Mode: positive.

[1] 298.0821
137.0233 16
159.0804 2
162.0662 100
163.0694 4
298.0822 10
Ion C15H12N3O4+, likely [M+H]+ of C15H11N3O4; structure open. Class: Indoles and derivatives. tR 4.5 min.
Peak formulas, by exact mass: 298.0822 = precursor; 162.0662 = C8H8N3O+; 137.0233 = C7H5O3+
Ranked candidates for C15H11N3O4 [M+H]+: 0.10 O=C1Nc2ccccc2C1=NNC(=O)c1ccc(O)cc1O (in silico); 0.90 other

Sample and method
Species: Streptomyces sp.
Instrument: Q Exactive
Time: 14 days
Method: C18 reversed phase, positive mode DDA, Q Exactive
Extract: methanol
Material: culture extract
Medium: ISP-2 agar
Title: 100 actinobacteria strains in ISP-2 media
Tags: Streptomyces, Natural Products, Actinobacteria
